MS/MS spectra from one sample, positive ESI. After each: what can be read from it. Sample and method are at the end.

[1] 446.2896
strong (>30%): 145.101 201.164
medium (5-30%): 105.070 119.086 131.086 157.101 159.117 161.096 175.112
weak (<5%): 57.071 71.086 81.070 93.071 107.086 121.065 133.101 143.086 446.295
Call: Likely formula C26H36O5 ([M+NH4]+, ion C26H40NO5+). (p = 0.83). CE 27.5.
Fragment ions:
71.086 = C5H11+
81.070 = C6H9+
105.070 = C8H9+
119.086 = C9H11+
131.086 = C10H11+
133.101 = C10H13+
145.101 = C11H13+
157.101 = C12H13+
159.117 = C12H15+
161.096 = C11H13O+
175.112 = C12H15O+
201.164 = C15H21+
446.295 = C26H40NO5+ precursor

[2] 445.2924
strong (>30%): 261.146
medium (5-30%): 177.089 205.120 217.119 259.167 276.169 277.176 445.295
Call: Likely formula C25H42O5 ([M+Na]+, ion C25H42NaO5+). (p = 0.73). CE 27.5.
Fragment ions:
177.089 = C9H14NaO2+
205.120 = C11H18NaO2+
259.167 = C15H24NaO2+
261.146 = C14H22NaO3+
445.295 = C25H42NaO5+ precursor

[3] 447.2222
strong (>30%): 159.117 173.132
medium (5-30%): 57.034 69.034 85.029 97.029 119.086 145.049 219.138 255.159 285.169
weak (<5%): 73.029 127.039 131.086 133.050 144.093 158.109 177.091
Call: Likely formula C21H34O10 ([M+H]+, ion C21H35O10+). (p = 0.79). CE 27.5.
Fragment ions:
57.034 = C3H5O+
69.034 = C4H5O+
73.029 = C3H5O2+
85.029 = C4H5O2+
97.029 = C5H5O2+
119.086 = C9H11+
127.039 = C6H7O3+
131.086 = C10H11+
145.049 = C6H9O4+
159.117 = C12H15+
173.132 = C13H17+
177.091 = C11H13O2+
219.138 = C14H19O2+
255.159 = C14H23O4+

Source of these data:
Species named by the depositors: Illicium henryi
Acquired on: Q Exactive
Title: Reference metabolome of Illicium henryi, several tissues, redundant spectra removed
